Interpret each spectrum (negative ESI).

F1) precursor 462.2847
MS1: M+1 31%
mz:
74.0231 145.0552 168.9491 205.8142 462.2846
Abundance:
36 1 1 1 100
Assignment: Tentative composition C26H40NO6-. Elutes at 6.4 min. CE 30.
Fragment ions: 74.0231: C2H4NO2-; 462.2846: precursor
Structure candidates for C26H41NO6 [M-H]-, most likely first: 30% 7-oxo-glycodeoxycholate, CC(CCC(=O)NCC(=O)O)C1CCC2C3C(=O)CC4CC(O)CCC4(C)C3CC(O)C12C; 70% other

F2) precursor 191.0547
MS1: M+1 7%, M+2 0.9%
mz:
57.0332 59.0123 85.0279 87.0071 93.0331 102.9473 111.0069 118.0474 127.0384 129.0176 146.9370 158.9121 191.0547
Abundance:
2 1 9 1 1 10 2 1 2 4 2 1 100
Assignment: The ion is C7H11O6-. Likely class: Organooxygen compounds. Elutes at 6.6 min. CE 30.
Fragment ions: 57.0332: C3H5O-; 59.0123: C2H3O2-; 85.0279: C4H5O2-; 87.0071: C3H3O3-; 93.0331: C6H5O- loss of CH6O5; 111.0069: C5H3O3- loss of C2H8O3; 127.0384: C6H7O3- loss of CH2O2 + H2O; 129.0176: C5H5O4- loss of C2H6O2; 191.0547: precursor

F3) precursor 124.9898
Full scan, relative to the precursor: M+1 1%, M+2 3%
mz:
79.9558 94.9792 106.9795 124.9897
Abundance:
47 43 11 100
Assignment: Reads as inorganic or metal-containing ion. Elutes at 7.0 min. CE 30.

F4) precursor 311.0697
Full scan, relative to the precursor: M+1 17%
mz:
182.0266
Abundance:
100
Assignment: Tentatively Acetaminophen mercapturate, CC(=O)Nc1ccc(O)c(SCC(NC(C)=O)C(=O)O)c1 (C13H16N2O5S, [M-H]-). This scan alone may not settle the call. Elutes at 6.5 min. CE 30.
Fragment ions: 182.0266: C8H8NO2S-
Structure candidates for C13H16N2O5S [M-H]-, most likely first: 63% Acetaminophen mercapturate, CC(=O)Nc1ccc(O)c(SCC(NC(C)=O)C(=O)O)c1; 37% other

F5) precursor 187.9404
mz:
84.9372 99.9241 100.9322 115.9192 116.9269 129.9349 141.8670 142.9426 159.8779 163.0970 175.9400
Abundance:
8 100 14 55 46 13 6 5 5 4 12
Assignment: Reads as inorganic or metal-containing ion. Elutes at 6.5 min. CE 30.

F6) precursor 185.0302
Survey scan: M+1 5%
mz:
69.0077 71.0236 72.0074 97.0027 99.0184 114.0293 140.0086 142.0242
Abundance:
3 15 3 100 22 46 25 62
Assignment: Tentative composition C5H5N4O4-. Elutes at 6.7 min. CE 30.
Fragment ions: 71.0236: C2H3N2O-; 97.0027: C3HN2O2- loss of C2H4N2O2; 99.0184: C3H3N2O2- loss of C2H2N2O2; 114.0293: C3H4N3O2- loss of C2HNO2; 140.0086: C4H2N3O3- loss of CH3NO; 142.0242: C4H4N3O3- loss of HNCO

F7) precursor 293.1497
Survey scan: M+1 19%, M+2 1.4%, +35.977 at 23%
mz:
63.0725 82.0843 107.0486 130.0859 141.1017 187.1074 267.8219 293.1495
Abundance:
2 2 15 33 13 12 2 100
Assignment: Tentatively H-Tyr-Leu-OH, CC(C)CC(NC(=O)C(N)Cc1ccc(O)cc1)C(=O)O or a related isomer (C15H22N2O4, [M-H]-). Likely class: Carboxylic acids and derivatives. Elutes at 6.9 min. CE 30.
Fragment ions: 107.0486: C7H7O-; 130.0859: C6H12NO2-; 141.1017: C7H13N2O-; 187.1074: C8H15N2O3-; 293.1495: precursor
Structure candidates for C15H22N2O4 [M-H]-, most likely first: 54% H-Tyr-Leu-OH, CC(C)CC(NC(=O)C(N)Cc1ccc(O)cc1)C(=O)O; 34% H-Tyr-Ile-OH, CCC(C)C(NC(=O)C(N)Cc1ccc(O)cc1)C(=O)O; 12% other

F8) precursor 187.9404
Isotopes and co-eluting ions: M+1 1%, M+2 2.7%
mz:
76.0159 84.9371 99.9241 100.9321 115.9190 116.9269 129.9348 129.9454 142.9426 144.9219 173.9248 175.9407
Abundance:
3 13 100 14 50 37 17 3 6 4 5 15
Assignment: Reads as inorganic or metal-containing ion. Elutes at 7.0 min. CE 30.

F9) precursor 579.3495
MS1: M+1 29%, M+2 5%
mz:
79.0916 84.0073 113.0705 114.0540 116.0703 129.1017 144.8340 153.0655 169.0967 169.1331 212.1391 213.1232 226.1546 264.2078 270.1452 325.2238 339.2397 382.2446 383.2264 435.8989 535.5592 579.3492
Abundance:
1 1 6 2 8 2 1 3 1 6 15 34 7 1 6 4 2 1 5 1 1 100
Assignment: Tentatively CC(C)CC(NC(=O)C(NC(=O)C1CCCN1)C(C)C)C(=O)NCC(=O)N1CCCC1C(=O)NC(C(=O)O)C(C)C or a related isomer (C28H48N6O7, [M-H]-). Likely class: Polypeptides. Elutes at 6.6 min. CE 30.
Fragment ions: 113.0705: C5H9N2O-; 114.0540: C5H8NO2-; 116.0703: C5H10NO2-; 129.1017: C6H13N2O-; 153.0655: C7H9N2O2-; 169.1331: C9H17N2O-; 212.1391: C10H18N3O2-; 213.1232: C10H17N2O3-; 226.1546: C11H20N3O2-; 339.2397: C22H31N2O-; 579.3492: precursor
Structure candidates for C28H48N6O7 [M-H]-, most likely first: 28% CC(C)CC(NC(=O)C(NC(=O)C1CCCN1)C(C)C)C(=O)NCC(=O)N1CCCC1C(=O)NC(C(=O)O)C(C)C; 3% CCC(C)C(NC(=O)C(NC(=O)C1CCCN1)C(C)C)C(=O)NCC(=O)N1CCCC1C(=O)NC(C(=O)O)C(C)C (in silico); 69% other

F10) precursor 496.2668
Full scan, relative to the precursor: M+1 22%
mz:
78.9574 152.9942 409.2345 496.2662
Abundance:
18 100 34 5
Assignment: Likely the lipid LPS 16:0 (C22H44NO9P, [M-H]-). Elutes at 6.6 min. CE 30.
Fragment ions: 78.9574: O3P-; 152.9942: C3H6O5P-; 496.2662: precursor

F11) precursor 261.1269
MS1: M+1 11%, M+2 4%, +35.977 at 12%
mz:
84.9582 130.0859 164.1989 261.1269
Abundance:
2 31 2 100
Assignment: Likely formula C11H22N2O3S ([M-H]-, ion C11H21N2O3S-). Elutes at 6.4 min. CE 30.
Fragment ions: 130.0859: C6H12NO2-; 261.1269: precursor
Structure candidates for C11H22N2O3S [M-H]-, most likely first: 7% Met-Leu, CSCCC(N)C(=O)NC(CC(C)C)C(=O)O; 4% CCC(C)C(NC(=O)NCCCSC)C(=O)O; 4% methionylisoleucine, CCC(C)C(NC(=O)C(N)CCSC)C(=O)O; 85% other

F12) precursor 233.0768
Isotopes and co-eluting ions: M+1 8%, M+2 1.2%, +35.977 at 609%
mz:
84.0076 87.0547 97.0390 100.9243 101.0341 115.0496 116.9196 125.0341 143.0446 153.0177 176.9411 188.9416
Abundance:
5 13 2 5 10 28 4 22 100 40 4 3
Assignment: Tentatively O=CNCC(=O)NC1OC(CO)C(O)C1O (C8H14N2O6, [M-H]-). Likely class: Carboxylic acids and derivatives. Elutes at 7.0 min. CE 30.
Fragment ions: 84.0076: C3H2NO2-; 87.0547: C3H7N2O-; 101.0341: C3H5N2O2-; 115.0496: C4H7N2O2-; 125.0341: C5H5N2O2-; 143.0446: C5H7N2O3- loss of C3H6O3; 153.0177: C7H5O4- loss of CH8N2O2
Structure candidates for C8H14N2O6 [M-H]-, most likely first: 51% O=CNCC(=O)NC1OC(CO)C(O)C1O; 3% NC(=O)CN(C=O)C1OC(CO)C(O)C1O; 3% O=CNCC(=O)NC1OCC(O)C(O)C1O (in silico); 43% other

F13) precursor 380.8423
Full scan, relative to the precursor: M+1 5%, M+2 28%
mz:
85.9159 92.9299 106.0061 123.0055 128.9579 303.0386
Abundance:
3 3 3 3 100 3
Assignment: Reads as inorganic or metal-containing ion. Elutes at 7.1 min. CE 30.

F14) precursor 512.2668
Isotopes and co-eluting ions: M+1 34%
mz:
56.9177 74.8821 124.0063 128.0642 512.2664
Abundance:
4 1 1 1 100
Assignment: Tentative composition C26H42NO7S-. This scan alone may not settle the call. Elutes at 6.3 min. CE 30.

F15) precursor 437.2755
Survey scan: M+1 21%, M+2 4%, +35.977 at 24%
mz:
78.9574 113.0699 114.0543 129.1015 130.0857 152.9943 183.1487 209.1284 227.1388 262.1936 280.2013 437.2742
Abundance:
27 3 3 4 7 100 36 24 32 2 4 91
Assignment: The ion is C22H37N4O5-. This scan alone may not settle the call. Elutes at 6.5 min. CE 30.

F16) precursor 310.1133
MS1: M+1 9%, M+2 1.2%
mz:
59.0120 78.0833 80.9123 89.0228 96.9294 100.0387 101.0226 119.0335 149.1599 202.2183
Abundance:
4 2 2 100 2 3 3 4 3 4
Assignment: Tentative composition C11H20NO9-. Elutes at 7.2 min. CE 30.
Fragment ions: 59.0120: C2H3O2-; 89.0228: C3H5O3-

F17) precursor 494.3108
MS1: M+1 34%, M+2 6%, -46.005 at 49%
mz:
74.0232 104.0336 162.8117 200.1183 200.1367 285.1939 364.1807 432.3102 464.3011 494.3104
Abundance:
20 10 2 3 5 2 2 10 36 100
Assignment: The ion is C27H44NO7-. Elutes at 6.8 min. CE 30.

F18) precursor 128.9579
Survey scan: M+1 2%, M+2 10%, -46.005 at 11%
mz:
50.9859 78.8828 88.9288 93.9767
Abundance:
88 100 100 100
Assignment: Tentative composition C3HN2S2-. Some main peaks are unassigned, so the spectrum may be mixed. Elutes at 7.2 min. CE 30.

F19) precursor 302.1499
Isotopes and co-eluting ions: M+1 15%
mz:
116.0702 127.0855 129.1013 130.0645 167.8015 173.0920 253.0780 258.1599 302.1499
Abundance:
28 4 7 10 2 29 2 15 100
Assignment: [M-H]- of C16H21N3O3; probably tryptophylvaline, CC(C)C(NC(=O)C(N)Cc1c[nH]c2ccccc12)C(=O)O or a near isomer. Likely class: Carboxylic acids and derivatives. Elutes at 6.6 min. CE 30.
Fragment ions: 116.0702: C5H10NO2-; 127.0855: C6H11N2O-; 129.1013: C6H13N2O-; 130.0645: C9H8N-; 173.0920: C7H13N2O3-; 258.1599: C15H20N3O- loss of CO2; 302.1499: precursor
Structure candidates for C16H21N3O3 [M-H]-, most likely first: 72% tryptophylvaline, CC(C)C(NC(=O)C(N)Cc1c[nH]c2ccccc12)C(=O)O; 28% other

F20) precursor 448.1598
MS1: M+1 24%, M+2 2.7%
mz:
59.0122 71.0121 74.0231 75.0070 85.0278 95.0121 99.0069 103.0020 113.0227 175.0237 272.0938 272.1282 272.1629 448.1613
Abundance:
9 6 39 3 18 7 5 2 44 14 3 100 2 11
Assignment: Likely formula C22H27NO9 ([M-H]-, ion C22H26NO9-). Elutes at 6.9 min. CE 30.
Fragment ions: 59.0122: C2H3O2-; 71.0121: C3H3O2-; 74.0231: C2H4NO2-; 85.0278: C4H5O2-; 95.0121: C5H3O2-; 99.0069: C4H3O3-; 113.0227: C5H5O3-; 175.0237: C6H7O6-; 272.1282: C16H18NO3-; 448.1613: precursor
Structure candidates for C22H27NO9 [M-H]-, most likely first: 18% CN1CCC23C=CC(O)CC2Oc2c(OC4OC(C(=O)O)C(O)C(O)C4O)ccc(c23)C1; 18% O=C(O)C1OC(Oc2ccc3c4c2OC2C(O)CCC5C(C3)NCCC452)C(O)C(O)C1O; 7% O=C(O)C1OC(Oc2cc(C=CC=CC(=O)N3CCCCC3)ccc2O)C(O)C(O)C1O; 57% other

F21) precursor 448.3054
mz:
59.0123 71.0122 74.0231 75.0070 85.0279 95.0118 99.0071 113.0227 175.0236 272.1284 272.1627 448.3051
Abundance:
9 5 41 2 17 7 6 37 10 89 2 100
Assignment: The ion is C26H42NO5-. Likely class: Steroids and steroid derivatives. The spectrum may be mixed. Elutes at 6.9 min. CE 30.
Fragment ions: 59.0123: C2H3O2-; 71.0122: C3H3O2-; 74.0231: C2H4NO2-; 85.0279: C4H5O2-; 95.0118: C5H3O2-; 99.0071: C4H3O3-; 113.0227: C5H5O3-; 448.3051: precursor

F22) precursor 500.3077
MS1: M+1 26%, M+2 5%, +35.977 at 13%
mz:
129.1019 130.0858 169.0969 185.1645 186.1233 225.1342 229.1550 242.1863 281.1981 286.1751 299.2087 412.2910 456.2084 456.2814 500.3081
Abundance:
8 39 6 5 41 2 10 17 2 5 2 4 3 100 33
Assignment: No confident match or formula. Elutes at 6.5 min. CE 30.

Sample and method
Organism: Homo sapiens
Mass spectrometer: Thermo Q Exactive Plus Orbitrap
Material: jejunum lumen supernatant
Time: time point 17
Method: HILIC, negative mode
This injection: factor: Time point 17
Study: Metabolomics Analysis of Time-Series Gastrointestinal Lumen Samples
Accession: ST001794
